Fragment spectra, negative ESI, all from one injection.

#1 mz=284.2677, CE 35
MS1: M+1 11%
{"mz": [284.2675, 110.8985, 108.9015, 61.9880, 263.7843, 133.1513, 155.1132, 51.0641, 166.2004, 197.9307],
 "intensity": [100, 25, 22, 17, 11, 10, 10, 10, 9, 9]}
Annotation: Tentative composition C18H35O2-. The selected precursor is its M+1 isotope peak. Observed at 21.6 min.

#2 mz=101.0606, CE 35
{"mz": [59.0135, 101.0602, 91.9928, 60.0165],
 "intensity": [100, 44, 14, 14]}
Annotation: Likely formula C5H10O2 ([M-H]-, ion C5H9O2-). A better scan would help confirm this. Confidence 0.80. Observed at 21.7 min.
Annotated peaks: m/z 101.0602 C5H9O2- (precursor) | m/z 59.0135 C2H3O2- (loss of C3H6)

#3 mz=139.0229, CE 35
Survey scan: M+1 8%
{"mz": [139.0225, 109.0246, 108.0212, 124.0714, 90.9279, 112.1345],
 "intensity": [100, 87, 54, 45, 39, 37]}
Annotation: Ion formula C6H4NO3-; adduct and structure open. The selected precursor is its M+1 isotope peak. Observed at 21.6 min.

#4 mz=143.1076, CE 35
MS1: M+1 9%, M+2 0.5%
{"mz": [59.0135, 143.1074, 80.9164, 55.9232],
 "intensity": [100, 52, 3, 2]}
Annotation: Likely formula C8H16O2 ([M-H]-, ion C8H15O2-). Confidence 0.74. Observed at 21.7 min.
Possible structures for C8H16O2 [M-H]- (probability): 25% Hexyl acetate, CCCCCCOC(C)=O | 75% something else
Annotated peaks: m/z 143.1074 C8H15O2- (precursor) | m/z 59.0135 C2H3O2- (loss of C6H12)

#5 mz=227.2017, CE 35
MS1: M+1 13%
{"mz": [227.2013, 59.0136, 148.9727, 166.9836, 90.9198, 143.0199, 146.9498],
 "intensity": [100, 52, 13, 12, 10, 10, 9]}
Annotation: Ion formula C14H27O2-; adduct and structure open. A better scan would help confirm this. Observed at 21.7 min.

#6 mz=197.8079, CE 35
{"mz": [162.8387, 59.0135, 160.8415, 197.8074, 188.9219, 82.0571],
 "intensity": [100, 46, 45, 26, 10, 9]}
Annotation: Reads as inorganic or metal-containing ion. Confidence 0.80. Observed at 21.7 min.

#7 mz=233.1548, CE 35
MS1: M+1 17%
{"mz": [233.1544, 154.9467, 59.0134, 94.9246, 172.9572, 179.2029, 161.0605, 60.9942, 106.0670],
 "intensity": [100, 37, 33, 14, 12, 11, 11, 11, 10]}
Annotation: Tentative composition C15H21O2-. A better scan would help confirm this. Observed at 21.6 min.

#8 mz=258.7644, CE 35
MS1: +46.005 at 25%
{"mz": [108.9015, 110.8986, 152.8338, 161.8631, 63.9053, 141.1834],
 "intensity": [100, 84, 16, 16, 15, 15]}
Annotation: Reads as inorganic or metal-containing ion. Confidence 0.65. Observed at 21.7 min.

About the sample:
Organism: Vibrio cholerae
Acquired on: Thermo Fusion Orbitrap
Method: hilic neg
Strain: N16961 background
Material: bacterial cells
Dataset: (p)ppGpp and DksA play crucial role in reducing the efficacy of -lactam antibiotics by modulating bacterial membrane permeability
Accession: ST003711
